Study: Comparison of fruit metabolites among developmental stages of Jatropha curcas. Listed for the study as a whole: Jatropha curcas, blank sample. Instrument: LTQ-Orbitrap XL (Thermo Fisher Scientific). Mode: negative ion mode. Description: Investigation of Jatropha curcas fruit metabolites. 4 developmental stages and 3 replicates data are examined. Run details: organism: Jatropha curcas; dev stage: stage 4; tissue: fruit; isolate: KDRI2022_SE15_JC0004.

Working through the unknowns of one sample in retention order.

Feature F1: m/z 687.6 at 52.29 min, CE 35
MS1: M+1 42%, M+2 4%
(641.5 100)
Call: Likely inorganic or metal-containing ion. A better scan would help confirm this.

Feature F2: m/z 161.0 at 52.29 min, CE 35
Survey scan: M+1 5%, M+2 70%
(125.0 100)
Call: Ion formula probably C6H3Cl2O-. May be an in-source fragment.

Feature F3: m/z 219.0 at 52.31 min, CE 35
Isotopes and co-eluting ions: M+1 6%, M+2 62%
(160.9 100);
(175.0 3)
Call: Ion formula probably C8H5Cl2O3-. A better scan would help confirm this.

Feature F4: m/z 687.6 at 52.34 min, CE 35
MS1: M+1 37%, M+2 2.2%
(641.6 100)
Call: Likely inorganic or metal-containing ion. A better scan would help confirm this.

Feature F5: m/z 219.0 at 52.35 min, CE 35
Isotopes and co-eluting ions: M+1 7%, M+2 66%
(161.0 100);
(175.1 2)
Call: Ion formula probably C8H5Cl2O3-. A better scan would help confirm this.

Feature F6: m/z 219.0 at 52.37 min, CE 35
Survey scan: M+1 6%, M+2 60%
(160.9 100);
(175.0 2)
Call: Ion formula probably C8H5Cl2O3-.

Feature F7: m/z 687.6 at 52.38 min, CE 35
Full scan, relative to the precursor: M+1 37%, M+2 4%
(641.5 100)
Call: Likely inorganic or metal-containing ion. A better scan would help confirm this.

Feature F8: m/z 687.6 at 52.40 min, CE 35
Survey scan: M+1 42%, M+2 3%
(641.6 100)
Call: Likely inorganic or metal-containing ion. A better scan would help confirm this.

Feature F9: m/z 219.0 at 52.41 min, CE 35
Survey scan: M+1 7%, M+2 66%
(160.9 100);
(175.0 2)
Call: Ion formula probably C8H5Cl2O3-. A better scan would help confirm this.

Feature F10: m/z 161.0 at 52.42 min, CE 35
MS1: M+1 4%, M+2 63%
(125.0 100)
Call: Ion formula probably C6H3Cl2O-. May be an in-source fragment.

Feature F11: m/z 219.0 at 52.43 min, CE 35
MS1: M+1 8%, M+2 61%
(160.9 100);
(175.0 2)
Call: Tentatively 2,4-Dichlorophenoxyacetic acid, O=C(O)COc1ccc(Cl)cc1Cl (C8H6Cl2O3, [M-H]-).

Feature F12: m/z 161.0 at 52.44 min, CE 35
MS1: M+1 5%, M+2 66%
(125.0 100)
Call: Ion formula probably C6H3Cl2O-. May be an in-source fragment.

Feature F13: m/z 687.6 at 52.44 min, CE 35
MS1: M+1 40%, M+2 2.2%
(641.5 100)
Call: Likely inorganic or metal-containing ion. A better scan would help confirm this.

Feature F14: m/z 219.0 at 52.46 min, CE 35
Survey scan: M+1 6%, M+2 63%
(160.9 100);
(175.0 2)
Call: Ion formula probably C8H5Cl2O3-. A better scan would help confirm this.

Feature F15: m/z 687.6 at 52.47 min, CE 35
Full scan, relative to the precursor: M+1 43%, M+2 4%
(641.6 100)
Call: Likely inorganic or metal-containing ion. A better scan would help confirm this.

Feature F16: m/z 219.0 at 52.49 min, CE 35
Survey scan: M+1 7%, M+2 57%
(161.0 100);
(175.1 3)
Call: Ion formula C8H5Cl2O3-; adduct and structure open. A better scan would help confirm this.

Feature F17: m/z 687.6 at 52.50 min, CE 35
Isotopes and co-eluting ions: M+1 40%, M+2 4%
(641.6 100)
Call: Likely inorganic or metal-containing ion. A better scan would help confirm this.

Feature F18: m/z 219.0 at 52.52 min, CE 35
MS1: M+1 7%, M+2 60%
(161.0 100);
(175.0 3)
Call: Tentatively 2,4-Dichlorophenoxyacetic acid, O=C(O)COc1ccc(Cl)cc1Cl or a related isomer (C8H6Cl2O3, [M-H]-). Class: Benzene and substituted derivatives.
Chance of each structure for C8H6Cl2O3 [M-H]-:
  2,4-Dichlorophenoxyacetic acid, O=C(O)COc1ccc(Cl)cc1Cl (32%)
  none of these (68%)

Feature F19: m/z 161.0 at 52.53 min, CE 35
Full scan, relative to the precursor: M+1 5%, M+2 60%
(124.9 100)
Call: Ion formula C6H3Cl2O-; adduct and structure open. May be an in-source fragment.

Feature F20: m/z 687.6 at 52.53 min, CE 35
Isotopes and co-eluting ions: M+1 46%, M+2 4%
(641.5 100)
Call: Likely inorganic or metal-containing ion. A better scan would help confirm this.

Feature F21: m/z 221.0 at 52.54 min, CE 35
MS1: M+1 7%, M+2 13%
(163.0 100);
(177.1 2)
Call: Ion formula C8H5Cl2O3-; adduct and structure open. What was isolated is the M+2 isotope of that ion.

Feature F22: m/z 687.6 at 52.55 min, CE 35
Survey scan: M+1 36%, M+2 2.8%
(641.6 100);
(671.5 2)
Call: Likely inorganic or metal-containing ion. A better scan would help confirm this.
